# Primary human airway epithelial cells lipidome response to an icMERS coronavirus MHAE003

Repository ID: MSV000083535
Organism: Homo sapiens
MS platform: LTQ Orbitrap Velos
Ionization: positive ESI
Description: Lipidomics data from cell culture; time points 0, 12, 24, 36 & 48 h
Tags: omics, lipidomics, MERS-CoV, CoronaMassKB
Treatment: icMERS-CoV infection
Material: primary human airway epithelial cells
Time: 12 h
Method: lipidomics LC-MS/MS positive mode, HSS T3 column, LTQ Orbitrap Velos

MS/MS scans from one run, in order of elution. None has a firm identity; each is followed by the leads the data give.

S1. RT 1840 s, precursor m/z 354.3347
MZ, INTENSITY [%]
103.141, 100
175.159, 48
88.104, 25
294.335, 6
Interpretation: The ion is C22H44NO2+. A better scan would help confirm this. Some main peaks are unassigned, so the spectrum may be mixed.

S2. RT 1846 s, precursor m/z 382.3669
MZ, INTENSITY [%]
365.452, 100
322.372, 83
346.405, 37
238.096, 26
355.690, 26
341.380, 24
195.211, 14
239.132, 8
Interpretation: Tentative composition C24H48NO2+. Some main peaks are unassigned, so the spectrum may be mixed.

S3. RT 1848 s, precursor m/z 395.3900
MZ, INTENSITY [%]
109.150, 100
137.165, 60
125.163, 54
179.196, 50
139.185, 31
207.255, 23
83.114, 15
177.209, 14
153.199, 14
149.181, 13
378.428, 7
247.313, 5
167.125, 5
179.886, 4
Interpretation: The ion is C26H51O2+. A better scan would help confirm this. Some main peaks are unassigned, so the spectrum may be mixed.

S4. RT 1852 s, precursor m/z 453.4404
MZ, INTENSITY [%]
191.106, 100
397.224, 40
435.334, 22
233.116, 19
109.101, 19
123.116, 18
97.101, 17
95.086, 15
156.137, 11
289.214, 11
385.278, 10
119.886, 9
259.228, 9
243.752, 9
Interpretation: Tentative composition C28H57N2O2+. Another ion of the same compound would help confirm this.

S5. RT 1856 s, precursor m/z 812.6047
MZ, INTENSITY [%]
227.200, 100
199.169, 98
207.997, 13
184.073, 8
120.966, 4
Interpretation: Likely CCCCCCCCCCCC(=O)OCCOCCOCCOCCOCCOCCOCCOCCOCCOCCOC(=O)CCCCCCCCC or a close isomer (C42H82O13, [M+NH4]+). Confidence 0.76.
Fragment ions: 227.200: C14H27O2+; 199.169: C12H23O2+

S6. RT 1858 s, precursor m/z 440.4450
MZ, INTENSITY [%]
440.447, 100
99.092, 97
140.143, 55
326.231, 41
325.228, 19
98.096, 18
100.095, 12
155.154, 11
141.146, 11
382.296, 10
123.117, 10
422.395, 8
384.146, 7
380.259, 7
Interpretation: Tentative composition C28H58NO2+. A better scan would help confirm this.

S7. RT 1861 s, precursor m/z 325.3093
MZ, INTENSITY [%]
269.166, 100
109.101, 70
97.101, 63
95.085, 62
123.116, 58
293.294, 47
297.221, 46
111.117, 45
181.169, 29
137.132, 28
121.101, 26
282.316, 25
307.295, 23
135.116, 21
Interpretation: C21H41O2+; most likely C21H40O2 as [M+H]+. No structure assigned. Confidence 0.83.
Fragment ions: 137.132: C10H17+; 135.116: C10H15+; 123.116: C9H15+; 121.101: C9H13+; 111.117: C8H15+; 109.101: C8H13+; 97.101: C7H13+; 95.085: C7H11+

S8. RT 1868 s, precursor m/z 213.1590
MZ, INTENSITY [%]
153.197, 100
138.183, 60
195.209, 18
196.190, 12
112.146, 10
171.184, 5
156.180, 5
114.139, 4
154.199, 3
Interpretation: Tentative composition C11H21N2O2+. A better scan would help confirm this. Some main peaks are unassigned, so the spectrum may be mixed.

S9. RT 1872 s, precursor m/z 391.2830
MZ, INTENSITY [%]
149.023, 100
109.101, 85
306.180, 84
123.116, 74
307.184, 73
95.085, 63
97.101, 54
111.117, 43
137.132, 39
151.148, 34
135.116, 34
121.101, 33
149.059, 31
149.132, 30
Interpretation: Tentative composition C24H39O4+. Confidence 0.83.
Fragment ions: 306.180: C18H26O4+•; 151.148: C11H19+; 149.132: C11H17+; 149.059: C9H9O2+; 149.023: C8H5O3+; 137.132: C10H17+; 135.116: C10H15+; 123.116: C9H15+; 121.101: C9H13+; 111.117: C8H15+; 109.101: C8H13+; 97.101: C7H13+; 95.085: C7H11+

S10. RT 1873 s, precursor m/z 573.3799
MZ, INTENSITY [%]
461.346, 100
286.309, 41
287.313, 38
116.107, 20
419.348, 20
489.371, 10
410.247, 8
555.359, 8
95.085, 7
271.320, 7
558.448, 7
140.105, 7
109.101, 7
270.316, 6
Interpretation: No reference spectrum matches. No formula scored well. Small ions: 109.101 C8H13+, 95.085 C7H11+.

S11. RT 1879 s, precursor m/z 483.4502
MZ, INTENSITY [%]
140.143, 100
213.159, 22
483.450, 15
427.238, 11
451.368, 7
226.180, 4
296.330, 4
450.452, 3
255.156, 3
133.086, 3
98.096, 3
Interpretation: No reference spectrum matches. Candidate ion formulas, none certain: C29H59N2O3+, score 0.14. Small ions: 140.143 C9H18N+.

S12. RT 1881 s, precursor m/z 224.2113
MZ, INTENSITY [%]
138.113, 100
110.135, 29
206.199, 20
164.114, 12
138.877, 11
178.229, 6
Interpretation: Tentative composition C13H26N3+. A better scan would help confirm this. Some main peaks are unassigned, so the spectrum may be mixed.

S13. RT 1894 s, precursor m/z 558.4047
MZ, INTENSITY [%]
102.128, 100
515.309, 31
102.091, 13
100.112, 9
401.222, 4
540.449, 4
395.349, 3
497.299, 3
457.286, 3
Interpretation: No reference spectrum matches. No formula scored well. Small ions: 102.128 C6H16N+, 100.112 C6H14N+.

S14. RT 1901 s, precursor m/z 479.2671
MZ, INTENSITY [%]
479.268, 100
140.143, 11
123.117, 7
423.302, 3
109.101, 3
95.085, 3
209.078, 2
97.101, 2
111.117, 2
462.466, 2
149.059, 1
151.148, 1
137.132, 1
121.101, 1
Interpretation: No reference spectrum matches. No formula scored well. Small ions: 151.148 C11H19+, 140.143 C9H18N+, 137.132 C10H17+, 123.117 C9H15+, 121.101 C9H13+, 111.117 C8H15+, 109.101 C8H13+, 97.101 C7H13+, 95.085 C7H11+.

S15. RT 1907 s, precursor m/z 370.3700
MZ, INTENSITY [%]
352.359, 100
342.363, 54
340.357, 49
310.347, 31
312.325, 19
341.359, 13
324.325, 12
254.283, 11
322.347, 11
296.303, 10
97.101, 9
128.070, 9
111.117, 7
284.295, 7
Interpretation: C23H48NO2+; most likely C23H47NO2 as [M+H]+. No structure assigned. Confidence 0.81.
Fragment ions: 352.359: C23H46NO+ (H2O lost); 340.357: C22H46NO+ (CH2O lost); 324.325: C21H42NO+ (C2H6O lost); 322.347: C22H44N+ (CH4O2 lost); 312.325: C20H42NO+ (C3H6O lost); 310.347: C21H44N+ (C2H4O2 lost); 284.295: C18H38NO+ (C5H10O lost); 254.283: C17H36N+; 111.117: C8H15+; 97.101: C7H13+

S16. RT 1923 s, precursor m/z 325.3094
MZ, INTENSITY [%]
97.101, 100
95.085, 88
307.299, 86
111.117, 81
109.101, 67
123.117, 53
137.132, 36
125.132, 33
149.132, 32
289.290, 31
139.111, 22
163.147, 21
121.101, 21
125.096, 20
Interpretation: C21H41O2+; most likely C21H40O2 as [M+H]+. No structure assigned. Likely class: Fatty Acyls. Confidence 0.90.
Fragment ions: 307.299: C21H39O+ (H2O lost); 289.290: C21H37+ (2 H2O lost); 163.147: C12H19+; 149.132: C11H17+; 139.111: C9H15O+; 137.132: C10H17+; 125.132: C9H17+; 125.096: C8H13O+; 123.117: C9H15+; 121.101: C9H13+; 111.117: C8H15+; 109.101: C8H13+; 97.101: C7H13+; 95.085: C7H11+

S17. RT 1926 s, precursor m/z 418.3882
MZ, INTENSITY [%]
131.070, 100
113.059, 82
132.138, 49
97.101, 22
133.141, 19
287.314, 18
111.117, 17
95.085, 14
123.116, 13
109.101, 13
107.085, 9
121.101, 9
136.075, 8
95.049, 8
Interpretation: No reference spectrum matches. Candidate ion formulas, none certain: C24H52NO4+, score 0.56. Assuming C24H52NO4+: assigned ions: 131.070 C6H11O3+, 123.116 C9H15+, 121.101 C9H13+, 113.059 C6H9O2+, 111.117 C8H15+, 109.101 C8H13+, 107.085 C8H11+, 97.101 C7H13+, 95.085 C7H11+, 95.049 C6H7O+.

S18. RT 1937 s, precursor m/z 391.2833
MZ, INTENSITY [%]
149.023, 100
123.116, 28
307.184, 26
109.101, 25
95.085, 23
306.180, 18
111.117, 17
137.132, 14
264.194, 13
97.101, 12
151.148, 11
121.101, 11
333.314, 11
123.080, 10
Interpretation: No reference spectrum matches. Candidate ion formulas, none certain: C24H39O4+, score 0.32. Small ions: 151.148 C11H19+, 137.132 C10H17+, 123.116 C9H15+, 121.101 C9H13+, 111.117 C8H15+, 109.101 C8H13+, 97.101 C7H13+, 95.085 C7H11+.

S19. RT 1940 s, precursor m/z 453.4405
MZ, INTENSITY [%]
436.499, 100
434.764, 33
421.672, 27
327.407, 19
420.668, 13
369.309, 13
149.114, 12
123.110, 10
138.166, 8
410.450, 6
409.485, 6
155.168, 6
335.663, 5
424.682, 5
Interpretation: Tentative composition C28H57N2O2+. Another ion of the same compound would help confirm this. Some main peaks are unassigned, so the spectrum may be mixed.

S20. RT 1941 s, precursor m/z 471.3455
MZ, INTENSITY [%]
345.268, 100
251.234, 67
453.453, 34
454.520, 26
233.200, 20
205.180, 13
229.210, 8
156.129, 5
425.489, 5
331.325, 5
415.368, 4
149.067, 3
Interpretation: Tentative composition C30H47O4+. A better scan would help confirm this. Some main peaks are unassigned, so the spectrum may be mixed.

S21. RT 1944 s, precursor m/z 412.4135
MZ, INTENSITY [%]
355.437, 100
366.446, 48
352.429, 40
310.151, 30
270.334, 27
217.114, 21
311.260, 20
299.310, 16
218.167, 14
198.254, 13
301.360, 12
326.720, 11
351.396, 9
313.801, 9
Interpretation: Tentative composition C26H54NO2+. A better scan would help confirm this. Some main peaks are unassigned, so the spectrum may be mixed.

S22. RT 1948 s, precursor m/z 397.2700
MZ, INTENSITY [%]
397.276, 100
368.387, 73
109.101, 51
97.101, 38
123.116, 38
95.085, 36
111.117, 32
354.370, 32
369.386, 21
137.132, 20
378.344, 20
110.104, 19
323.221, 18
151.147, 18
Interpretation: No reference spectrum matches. No formula scored well. Small ions: 151.147 C11H19+, 137.132 C10H17+, 123.116 C9H15+, 111.117 C8H15+, 109.101 C8H13+, 97.101 C7H13+, 95.085 C7H11+.

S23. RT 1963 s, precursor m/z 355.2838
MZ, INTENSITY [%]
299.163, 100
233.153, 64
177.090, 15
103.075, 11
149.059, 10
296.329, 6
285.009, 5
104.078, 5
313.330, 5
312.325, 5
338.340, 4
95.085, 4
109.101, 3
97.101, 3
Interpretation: Tentative composition C21H39O4+. A better scan would help confirm this.

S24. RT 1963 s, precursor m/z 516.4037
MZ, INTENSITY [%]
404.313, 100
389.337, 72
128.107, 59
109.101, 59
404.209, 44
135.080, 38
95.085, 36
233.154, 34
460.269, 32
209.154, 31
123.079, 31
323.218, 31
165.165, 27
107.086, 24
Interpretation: Tentative composition C32H54NO4+. Confidence 0.57.
Fragment ions: 404.313: C25H42NO3+; 233.154: C15H21O2+; 209.154: C13H21O2+; 165.165: C12H21+; 135.080: C9H11O+; 128.107: C7H14NO+; 123.079: C8H11O+; 109.101: C8H13+; 107.086: C8H11+; 95.085: C7H11+

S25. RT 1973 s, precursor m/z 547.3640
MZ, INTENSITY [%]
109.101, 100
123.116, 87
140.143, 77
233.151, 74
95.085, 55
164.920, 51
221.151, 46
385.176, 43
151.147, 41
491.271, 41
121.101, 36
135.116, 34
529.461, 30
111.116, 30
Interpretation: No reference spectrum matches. No formula scored well. Small ions: 140.143 C9H18N+, 135.116 C10H15+, 123.116 C9H15+, 121.101 C9H13+, 111.116 C8H15+, 109.101 C8H13+, 95.085 C7H11+.

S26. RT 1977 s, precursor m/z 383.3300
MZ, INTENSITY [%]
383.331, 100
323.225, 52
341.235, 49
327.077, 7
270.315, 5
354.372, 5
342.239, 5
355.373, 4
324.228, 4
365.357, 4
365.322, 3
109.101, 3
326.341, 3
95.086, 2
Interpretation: Tentative composition C27H43O+. This spectrum alone may not be enough to confirm it.

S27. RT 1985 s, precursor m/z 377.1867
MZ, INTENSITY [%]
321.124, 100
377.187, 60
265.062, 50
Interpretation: Tentative composition C21H30O4P+. Likely class: Organic phosphoric acids and derivatives. Confidence 0.65.
Structure candidates for C21H29O4P [M+H]+, most likely first: 0.10 bis(4-tert-butylphenyl) methyl phosphate, COP(=O)(Oc1ccc(C(C)(C)C)cc1)Oc1ccc(C(C)(C)C)cc1; 0.04 bis(2-tert-butylphenyl) methyl phosphate, COP(=O)(Oc1ccccc1C(C)(C)C)Oc1ccccc1C(C)(C)C; 0.86 not listed
Fragment ions: 377.187: C21H30O4P+ (precursor); 321.124: C17H22O4P+ (C4H8 lost); 265.062: C13H14O4P+

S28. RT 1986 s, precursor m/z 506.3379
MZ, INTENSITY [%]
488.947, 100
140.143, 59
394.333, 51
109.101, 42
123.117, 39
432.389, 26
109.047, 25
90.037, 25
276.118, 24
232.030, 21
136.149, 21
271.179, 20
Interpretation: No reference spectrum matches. No formula scored well. Small ions: 140.143 C9H18N+, 123.117 C9H15+, 109.101 C8H13+.

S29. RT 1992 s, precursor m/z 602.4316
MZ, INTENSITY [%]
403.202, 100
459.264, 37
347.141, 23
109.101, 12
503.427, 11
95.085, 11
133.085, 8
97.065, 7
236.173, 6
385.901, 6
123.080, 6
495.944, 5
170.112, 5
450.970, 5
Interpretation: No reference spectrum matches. No formula scored well. Small ions: 109.101 C8H13+, 95.085 C7H11+.
